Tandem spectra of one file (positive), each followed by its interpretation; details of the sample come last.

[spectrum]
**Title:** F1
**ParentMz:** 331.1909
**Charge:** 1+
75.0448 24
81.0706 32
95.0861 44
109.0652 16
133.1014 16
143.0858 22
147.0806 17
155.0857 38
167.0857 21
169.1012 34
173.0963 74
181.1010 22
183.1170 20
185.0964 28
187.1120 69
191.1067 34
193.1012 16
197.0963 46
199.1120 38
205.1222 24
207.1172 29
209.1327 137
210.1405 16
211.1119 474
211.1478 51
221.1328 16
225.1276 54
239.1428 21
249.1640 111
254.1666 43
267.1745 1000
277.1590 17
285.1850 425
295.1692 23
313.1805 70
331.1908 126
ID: Tentatively 15-Hydroxy-7-oxodehydroabietic acid, CC(C)(O)c1ccc2c(c1)C(=O)CC1C(C)(C(=O)O)CCCC21C or a related isomer (C20H26O4, [M+H]+). Class: Prenol lipids. Retention 330 s.
Ranked candidates for C20H26O4 [M+H]+: 0.24 15-Hydroxy-7-oxodehydroabietic acid, CC(C)(O)c1ccc2c(c1)C(=O)CC1C(C)(C(=O)O)CCCC21C; 0.12 C=C(CO)c1ccc2c(c1)C(O)CC1C(C)(C(=O)O)CCCC21C; 0.64 other
Annotated peaks: 95.0861 C7H11+; 173.0963 C12H13O+ loss of C8H14O3; 187.1120 C13H15O+ loss of C7H12O3; 197.0963 C14H13O+ loss of C6H14O3; 209.1327 C16H17+ loss of C4H10O4; 211.1119 C15H15O+ loss of C5H12O3; 211.1478 C16H19+ loss of C4H8O4; 225.1276 C16H17O+ loss of C4H10O3; 249.1640 C19H21+ loss of CH6O4; 267.1745 C19H23O+ loss of CH2O2 + H2O; 285.1850 C19H25O2+ loss of CH2O2; 313.1805 C20H25O3+ loss of H2O; 331.1908 C20H27O4+ precursor

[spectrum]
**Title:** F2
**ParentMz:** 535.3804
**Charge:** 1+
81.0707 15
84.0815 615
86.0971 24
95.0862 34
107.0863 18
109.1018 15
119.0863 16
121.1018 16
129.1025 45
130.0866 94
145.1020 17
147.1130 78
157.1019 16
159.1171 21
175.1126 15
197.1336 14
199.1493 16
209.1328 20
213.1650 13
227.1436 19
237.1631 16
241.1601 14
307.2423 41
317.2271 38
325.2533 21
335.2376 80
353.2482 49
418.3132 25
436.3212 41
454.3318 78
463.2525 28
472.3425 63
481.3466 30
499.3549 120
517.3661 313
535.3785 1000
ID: By mass alone: 147.1130 C6H15N2O2+, 130.0866 C6H12NO2+, 129.1025 C6H13N2O+, 95.0862 C7H11+, 84.0815 C5H10N+. No confident formula. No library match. Retention 331 s.

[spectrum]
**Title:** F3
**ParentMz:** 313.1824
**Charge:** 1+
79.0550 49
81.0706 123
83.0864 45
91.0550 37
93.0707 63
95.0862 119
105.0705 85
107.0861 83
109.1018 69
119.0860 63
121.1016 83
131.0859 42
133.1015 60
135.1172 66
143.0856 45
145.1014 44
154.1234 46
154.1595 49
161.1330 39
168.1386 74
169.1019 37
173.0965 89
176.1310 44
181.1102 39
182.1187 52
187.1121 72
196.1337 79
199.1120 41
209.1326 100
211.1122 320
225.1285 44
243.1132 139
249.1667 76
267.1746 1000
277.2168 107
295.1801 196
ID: By mass alone: 135.1172 C10H15+, 133.1015 C10H13+, 121.1016 C9H13+, 119.0860 C9H11+, 109.1018 C8H13+, 107.0861 C8H11+, 105.0705 C8H9+, 95.0862 C7H11+, 93.0707 C7H9+, 81.0706 C6H9+. No confident formula. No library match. Retention 332 s.

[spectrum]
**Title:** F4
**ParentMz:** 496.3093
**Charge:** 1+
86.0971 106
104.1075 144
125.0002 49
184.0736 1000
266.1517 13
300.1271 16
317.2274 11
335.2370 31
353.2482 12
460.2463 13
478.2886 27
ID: By mass alone: 104.1075 C5H14NO+, 86.0971 C5H12N+. No confident formula. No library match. Retention 333 s.

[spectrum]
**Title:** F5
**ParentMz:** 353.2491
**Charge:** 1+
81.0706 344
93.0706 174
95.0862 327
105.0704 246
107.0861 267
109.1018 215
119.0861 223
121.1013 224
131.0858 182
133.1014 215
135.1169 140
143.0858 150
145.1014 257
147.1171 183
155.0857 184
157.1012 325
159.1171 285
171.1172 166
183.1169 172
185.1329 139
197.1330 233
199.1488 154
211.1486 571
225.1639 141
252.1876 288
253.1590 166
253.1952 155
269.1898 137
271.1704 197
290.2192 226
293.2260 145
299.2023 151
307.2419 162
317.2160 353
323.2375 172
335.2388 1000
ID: Best ion formula, uncertain: C24H33O2+. Retention 333 s.
Annotated peaks: 81.0706 C6H9+; 93.0706 C7H9+; 95.0862 C7H11+; 105.0704 C8H9+; 107.0861 C8H11+; 109.1018 C8H13+; 119.0861 C9H11+; 121.1013 C9H13+; 131.0858 C10H11+; 133.1014 C10H13+; 135.1169 C10H15+; 143.0858 C11H11+; 145.1014 C11H13+; 147.1171 C11H15+; 155.0857 C12H11+ loss of C12H22O2; 157.1012 C12H13+ loss of C12H20O2; 159.1171 C12H15+ loss of C12H18O2; 171.1172 C13H15+ loss of C11H18O2; 183.1169 C14H15+ loss of C10H18O2; 185.1329 C14H17+ loss of C10H16O2; 197.1330 C15H17+ loss of C9H16O2; 199.1488 C15H19+ loss of C9H14O2; 211.1486 C16H19+ loss of C8H14O2; 225.1639 C17H21+ loss of C7H12O2; 252.1876 C19H24+•; 253.1590 C18H21O+ loss of C6H12O; 253.1952 C19H25+ loss of C5H8O2; 269.1898 C19H25O+ loss of C5H8O; 271.1704 C18H23O2+ loss of C6H10; 293.2260 C22H29+ loss of C2H4O2; 299.2023 C20H27O2+ loss of C4H6; 307.2419 C23H31+ loss of CH2O2; 323.2375 C23H31O+ loss of CH2O; 335.2388 C24H31O+ loss of H2O

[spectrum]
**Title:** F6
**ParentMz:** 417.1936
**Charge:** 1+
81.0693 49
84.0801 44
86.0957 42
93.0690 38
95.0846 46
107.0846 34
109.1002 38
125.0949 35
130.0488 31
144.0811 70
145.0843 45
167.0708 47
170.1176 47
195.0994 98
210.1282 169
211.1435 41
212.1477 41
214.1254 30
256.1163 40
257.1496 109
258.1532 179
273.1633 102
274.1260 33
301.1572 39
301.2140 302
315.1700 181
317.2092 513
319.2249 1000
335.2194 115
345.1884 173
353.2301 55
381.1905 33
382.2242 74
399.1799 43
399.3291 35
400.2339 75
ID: Best ion formula, uncertain: C18H34NaO7S+. This scan alone may not settle the call. Retention 335 s.
Annotated peaks: 81.0693 C6H9+; 167.0708 C9H11O3+; 195.0994 C9H16NaO3+; 319.2249 C18H32NaO3+ loss of H2O4S; 335.2194 C18H32NaO4+ loss of H2O3S; 345.1884 C15H30NaO7+ loss of C3H4S; 353.2301 C18H34NaO5+ loss of O2S

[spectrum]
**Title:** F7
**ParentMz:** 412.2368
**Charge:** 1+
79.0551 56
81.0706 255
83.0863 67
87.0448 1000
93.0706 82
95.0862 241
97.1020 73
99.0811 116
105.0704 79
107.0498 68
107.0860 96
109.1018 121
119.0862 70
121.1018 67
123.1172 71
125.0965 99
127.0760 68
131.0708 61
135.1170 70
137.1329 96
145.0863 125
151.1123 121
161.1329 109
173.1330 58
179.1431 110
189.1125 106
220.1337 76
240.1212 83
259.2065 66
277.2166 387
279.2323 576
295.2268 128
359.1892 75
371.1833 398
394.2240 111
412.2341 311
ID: Best ion formula, uncertain: C18H38NO7S+. Retention 336 s.
Annotated peaks: 79.0551 C6H7+; 81.0706 C6H9+; 83.0863 C6H11+; 87.0448 C4H7O2+; 93.0706 C7H9+; 95.0862 C7H11+; 97.1020 C7H13+; 99.0811 C6H11O+; 105.0704 C8H9+; 107.0498 C7H7O+; 107.0860 C8H11+; 109.1018 C8H13+; 119.0862 C9H11+; 121.1018 C9H13+; 123.1172 C9H15+; 125.0965 C8H13O+; 127.0760 C7H11O2+; 131.0708 C6H11O3+; 135.1170 C10H15+; 137.1329 C10H17+; 145.0863 C7H13O3+; 151.1123 C10H15O+; 161.1329 C12H17+; 173.1330 C13H17+; 179.1431 C12H19O+; 189.1125 C9H17O4+; 220.1337 C13H18NO2+ loss of C5H20O5S; 359.1892 C18H31O5S+ loss of 2 H2O + NH3; 412.2341 C18H38NO7S+ precursor

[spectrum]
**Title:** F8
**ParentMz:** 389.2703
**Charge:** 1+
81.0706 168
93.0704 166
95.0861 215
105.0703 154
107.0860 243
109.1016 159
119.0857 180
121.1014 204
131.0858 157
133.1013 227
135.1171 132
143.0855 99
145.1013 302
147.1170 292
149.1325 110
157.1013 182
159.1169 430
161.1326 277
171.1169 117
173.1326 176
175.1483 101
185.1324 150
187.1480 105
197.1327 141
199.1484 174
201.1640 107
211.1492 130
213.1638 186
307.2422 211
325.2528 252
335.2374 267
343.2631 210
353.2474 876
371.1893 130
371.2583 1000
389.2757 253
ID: Ion formula C24H37O4+; adduct and structure open. Class: Steroids and steroid derivatives. This scan alone may not settle the call. Retention 338 s.
Annotated peaks: 81.0706 C6H9+; 93.0704 C7H9+; 95.0861 C7H11+; 105.0703 C8H9+; 107.0860 C8H11+; 109.1016 C8H13+; 119.0857 C9H11+; 121.1014 C9H13+; 131.0858 C10H11+; 133.1013 C10H13+; 135.1171 C10H15+; 143.0855 C11H11+; 145.1013 C11H13+; 147.1170 C11H15+; 149.1325 C11H17+; 157.1013 C12H13+; 159.1169 C12H15+; 161.1326 C12H17+; 171.1169 C13H15+; 173.1326 C13H17+; 175.1483 C13H19+; 185.1324 C14H17+; 187.1480 C14H19+; 197.1327 C15H17+ loss of C9H20O4; 199.1484 C15H19+ loss of C9H18O4; 201.1640 C15H21+ loss of C9H16O4; 211.1492 C16H19+ loss of C8H18O4; 213.1638 C16H21+ loss of C8H16O4; 307.2422 C23H31+ loss of CH6O4; 325.2528 C23H33O+ loss of CH2O2 + H2O; 335.2374 C24H31O+ loss of 3 H2O; 343.2631 C23H35O2+ loss of CH2O2; 353.2474 C24H33O2+ loss of 2 H2O; 371.2583 C24H35O3+ loss of H2O

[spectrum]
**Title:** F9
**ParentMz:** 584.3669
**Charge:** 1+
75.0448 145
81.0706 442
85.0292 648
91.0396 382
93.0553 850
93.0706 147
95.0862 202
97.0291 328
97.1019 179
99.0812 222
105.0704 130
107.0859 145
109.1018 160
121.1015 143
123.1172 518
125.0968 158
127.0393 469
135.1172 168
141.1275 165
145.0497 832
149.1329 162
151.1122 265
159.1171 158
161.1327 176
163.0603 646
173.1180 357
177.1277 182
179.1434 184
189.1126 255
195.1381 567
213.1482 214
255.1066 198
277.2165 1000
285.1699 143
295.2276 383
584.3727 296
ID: Likely formula C27H50O12 ([M+NH4]+, ion C27H54NO12+). Retention 338 s.
Annotated peaks: 75.0448 C3H7O2+; 81.0706 C6H9+; 85.0292 C4H5O2+; 91.0396 C3H7O3+; 93.0553 C3H9O3+; 93.0706 C7H9+; 95.0862 C7H11+; 97.0291 C5H5O2+; 97.1019 C7H13+; 99.0812 C6H11O+; 105.0704 C8H9+; 107.0859 C8H11+; 109.1018 C8H13+; 121.1015 C9H13+; 123.1172 C9H15+; 125.0968 C8H13O+; 127.0393 C6H7O3+; 135.1172 C10H15+; 141.1275 C9H17O+; 145.0497 C6H9O4+; 149.1329 C11H17+; 151.1122 C10H15O+; 159.1171 C12H15+; 161.1327 C12H17+; 163.0603 C6H11O5+; 173.1180 C9H17O3+; 177.1277 C12H17O+; 179.1434 C12H19O+; 189.1126 C9H17O4+; 195.1381 C12H19O2+; 213.1482 C12H21O3+; 277.2165 C18H29O2+; 285.1699 C15H25O5+; 295.2276 C18H31O3+

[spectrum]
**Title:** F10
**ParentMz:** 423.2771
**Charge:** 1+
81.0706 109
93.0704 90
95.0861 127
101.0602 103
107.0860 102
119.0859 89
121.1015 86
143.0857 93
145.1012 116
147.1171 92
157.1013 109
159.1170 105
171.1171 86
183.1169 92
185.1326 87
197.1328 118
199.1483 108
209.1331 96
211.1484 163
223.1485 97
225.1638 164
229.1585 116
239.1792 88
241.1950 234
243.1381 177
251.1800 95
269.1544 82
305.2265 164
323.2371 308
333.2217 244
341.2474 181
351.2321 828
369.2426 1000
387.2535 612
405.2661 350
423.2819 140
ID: Likely formula C24H38O6 ([M+H]+, ion C24H39O6+). Class: Steroids and steroid derivatives. Retention 339 s.
Ranked candidates for C24H38O6 [M+H]+: 0.17 CC(CCC(=O)O)C1CCC2C3C(O)CC4CC(O)CCC4(C)C3C(=O)C(O)C12C; 0.13 CC(CCC(=O)O)C1CCC2C3C(=O)C(O)C4CC(O)CCC4(C)C3CC(O)C12C; 0.70 other
Annotated peaks: 81.0706 C6H9+; 93.0704 C7H9+; 95.0861 C7H11+; 101.0602 C5H9O2+; 107.0860 C8H11+; 119.0859 C9H11+; 121.1015 C9H13+; 143.0857 C11H11+; 145.1012 C11H13+; 147.1171 C11H15+; 157.1013 C12H13+; 159.1170 C12H15+; 171.1171 C13H15+; 183.1169 C14H15+; 185.1326 C14H17+; 197.1328 C15H17+; 199.1483 C15H19+; 209.1331 C16H17+; 211.1484 C16H19+; 223.1485 C17H19+; 225.1638 C17H21+ loss of C7H18O6; 229.1585 C16H21O+ loss of C8H18O5; 241.1950 C18H25+ loss of C6H14O6; 305.2265 C23H29+ loss of CH10O6; 323.2371 C23H31O+ loss of CH8O5; 333.2217 C24H29O+ loss of H10O5; 341.2474 C23H33O2+ loss of CH6O4; 351.2321 C24H31O2+ loss of H8O4; 369.2426 C24H33O3+ loss of 3 H2O; 387.2535 C24H35O4+ loss of 2 H2O; 405.2661 C24H37O5+ loss of H2O

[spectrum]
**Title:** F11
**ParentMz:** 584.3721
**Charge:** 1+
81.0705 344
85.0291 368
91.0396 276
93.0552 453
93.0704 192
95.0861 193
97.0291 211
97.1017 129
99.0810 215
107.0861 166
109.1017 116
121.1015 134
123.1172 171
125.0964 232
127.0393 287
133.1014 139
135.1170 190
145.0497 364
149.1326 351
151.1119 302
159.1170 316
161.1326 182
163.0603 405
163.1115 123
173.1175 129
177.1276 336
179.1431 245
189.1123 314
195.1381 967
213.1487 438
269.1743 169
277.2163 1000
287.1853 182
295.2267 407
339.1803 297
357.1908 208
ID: Candidate ion formulas, none certain: C31H55NO7P+ 0.53. Top candidate: [M+H]+ of C31H54NO7P. Under C31H55NO7P+: fragment formulas: 295.2267 C18H31O3+, 277.2163 C18H29O2+, 269.1743 C15H25O4+, 213.1487 C12H21O3+, 195.1381 C12H19O2+, 189.1123 C9H17O4+, 179.1431 C12H19O+, 177.1276 C12H17O+, 173.1175 C9H17O3+, 163.1115 C11H15O+, 161.1326 C12H17+, 159.1170 C12H15+, 151.1119 C10H15O+, 149.1326 C11H17+, 145.0497 C6H9O4+, 135.1170 C10H15+, 133.1014 C10H13+, 127.0393 C6H7O3+, 125.0964 C8H13O+, 123.1172 C9H15+, 121.1015 C9H13+, 109.1017 C8H13+, 107.0861 C8H11+, 99.0810 C6H11O+, 97.1017 C7H13+, 97.0291 C5H5O2+, 95.0861 C7H11+, 93.0704 C7H9+, 93.0552 C3H9O3+, 91.0396 C3H7O3+, 85.0291 C4H5O2+, 81.0705 C6H9+. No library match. Retention 342 s.

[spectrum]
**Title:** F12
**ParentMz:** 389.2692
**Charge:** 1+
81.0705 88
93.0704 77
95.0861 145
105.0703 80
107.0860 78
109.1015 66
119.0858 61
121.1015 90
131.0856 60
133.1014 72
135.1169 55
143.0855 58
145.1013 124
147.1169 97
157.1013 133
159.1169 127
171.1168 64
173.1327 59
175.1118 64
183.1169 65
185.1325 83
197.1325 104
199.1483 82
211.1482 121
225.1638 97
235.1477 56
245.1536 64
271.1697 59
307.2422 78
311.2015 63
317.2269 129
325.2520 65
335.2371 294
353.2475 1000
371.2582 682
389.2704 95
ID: Ion formula C24H37O4+; adduct and structure open. Class: Steroids and steroid derivatives. This scan alone may not settle the call. Retention 344 s.
Annotated peaks: 81.0705 C6H9+; 93.0704 C7H9+; 95.0861 C7H11+; 105.0703 C8H9+; 107.0860 C8H11+; 109.1015 C8H13+; 119.0858 C9H11+; 121.1015 C9H13+; 131.0856 C10H11+; 133.1014 C10H13+; 135.1169 C10H15+; 143.0855 C11H11+; 145.1013 C11H13+; 147.1169 C11H15+; 157.1013 C12H13+; 159.1169 C12H15+; 171.1168 C13H15+; 173.1327 C13H17+; 175.1118 C12H15O+; 183.1169 C14H15+; 185.1325 C14H17+; 197.1325 C15H17+ loss of C9H20O4; 199.1483 C15H19+ loss of C9H18O4; 211.1482 C16H19+ loss of C8H18O4; 225.1638 C17H21+ loss of C7H16O4; 245.1536 C16H21O2+ loss of C8H16O2; 271.1697 C18H23O2+ loss of C6H14O2; 307.2422 C23H31+ loss of CH6O4; 311.2015 C21H27O2+ loss of C3H10O2; 317.2269 C24H29+ loss of H8O4; 325.2520 C23H33O+ loss of CH2O2 + H2O; 335.2371 C24H31O+ loss of 3 H2O; 353.2475 C24H33O2+ loss of 2 H2O; 371.2582 C24H35O3+ loss of H2O; 389.2704 C24H37O4+ precursor

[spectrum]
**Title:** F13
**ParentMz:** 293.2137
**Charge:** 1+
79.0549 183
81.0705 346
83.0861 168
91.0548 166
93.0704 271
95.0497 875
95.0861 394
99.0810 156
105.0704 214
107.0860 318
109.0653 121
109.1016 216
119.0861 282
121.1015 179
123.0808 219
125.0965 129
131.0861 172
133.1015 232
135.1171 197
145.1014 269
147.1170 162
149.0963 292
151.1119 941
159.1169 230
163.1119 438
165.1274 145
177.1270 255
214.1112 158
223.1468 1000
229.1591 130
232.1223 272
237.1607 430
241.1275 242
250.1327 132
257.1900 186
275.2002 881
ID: By mass alone: 95.0861 C7H11+, 93.0704 C7H9+, 91.0548 C7H7+, 83.0861 C6H11+, 81.0705 C6H9+, 79.0549 C6H7+. No confident formula. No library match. Retention 345 s.

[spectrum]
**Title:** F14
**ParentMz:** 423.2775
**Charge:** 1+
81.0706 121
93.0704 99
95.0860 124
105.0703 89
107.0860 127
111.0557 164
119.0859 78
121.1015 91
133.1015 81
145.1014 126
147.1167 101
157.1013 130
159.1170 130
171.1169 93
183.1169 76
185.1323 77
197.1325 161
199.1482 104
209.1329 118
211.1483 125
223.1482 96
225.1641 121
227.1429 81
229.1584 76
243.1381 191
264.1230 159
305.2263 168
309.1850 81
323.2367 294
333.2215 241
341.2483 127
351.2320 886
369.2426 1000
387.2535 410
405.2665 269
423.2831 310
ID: Precursor loses H2O to 405.2665. By mass alone: 171.1169 C13H15+, 159.1170 C12H15+, 157.1013 C12H13+, 147.1167 C11H15+, 145.1014 C11H13+, 133.1015 C10H13+, 121.1015 C9H13+, 119.0859 C9H11+, 111.0557 C5H7N2O+, 107.0860 C8H11+, 105.0703 C8H9+, 95.0860 C7H11+, 93.0704 C7H9+, 81.0706 C6H9+. No confident formula. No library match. Retention 346 s.

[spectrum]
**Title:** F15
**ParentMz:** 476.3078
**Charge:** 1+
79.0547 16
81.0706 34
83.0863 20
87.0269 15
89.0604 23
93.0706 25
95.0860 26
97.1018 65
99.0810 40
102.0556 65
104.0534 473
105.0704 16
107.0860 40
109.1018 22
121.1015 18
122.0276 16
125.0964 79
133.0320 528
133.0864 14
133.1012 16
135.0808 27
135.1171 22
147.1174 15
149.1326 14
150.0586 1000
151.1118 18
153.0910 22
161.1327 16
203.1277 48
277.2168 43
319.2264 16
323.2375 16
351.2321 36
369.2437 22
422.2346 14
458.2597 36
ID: By mass alone: 125.0964 C8H13O+, 102.0556 C4H8NO2+, 97.1018 C7H13+. No confident formula. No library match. Retention 354 s.

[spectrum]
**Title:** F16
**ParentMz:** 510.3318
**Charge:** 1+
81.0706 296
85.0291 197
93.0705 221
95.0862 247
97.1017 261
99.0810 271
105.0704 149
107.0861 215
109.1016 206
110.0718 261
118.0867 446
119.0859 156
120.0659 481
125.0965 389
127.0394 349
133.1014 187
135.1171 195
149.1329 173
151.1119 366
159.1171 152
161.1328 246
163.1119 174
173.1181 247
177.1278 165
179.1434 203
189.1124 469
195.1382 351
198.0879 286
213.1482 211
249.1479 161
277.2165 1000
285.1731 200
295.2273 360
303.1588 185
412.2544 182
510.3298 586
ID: By mass alone: 173.1181 C9H17O3+, 161.1328 C12H17+, 159.1171 C12H15+, 149.1329 C11H17+, 135.1171 C10H15+, 133.1014 C10H13+, 127.0394 C6H7O3+, 125.0965 C8H13O+, 120.0659 C4H10NO3+, 119.0859 C9H11+, 118.0867 C5H12NO2+, 109.1016 C8H13+, 107.0861 C8H11+, 105.0704 C8H9+, 99.0810 C6H11O+, 97.1017 C7H13+, 95.0862 C7H11+, 93.0705 C7H9+, 85.0291 C4H5O2+, 81.0706 C6H9+. No confident formula. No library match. Retention 357 s.

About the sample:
Sample origin: Mus musculus
Acquired on: Q Exactive
Preparation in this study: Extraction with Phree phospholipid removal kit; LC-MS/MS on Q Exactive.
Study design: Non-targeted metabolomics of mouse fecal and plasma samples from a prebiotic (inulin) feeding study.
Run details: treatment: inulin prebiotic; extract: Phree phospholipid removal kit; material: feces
Title: Plasma and Fecal Samples
Tags: metabolomics, plasma
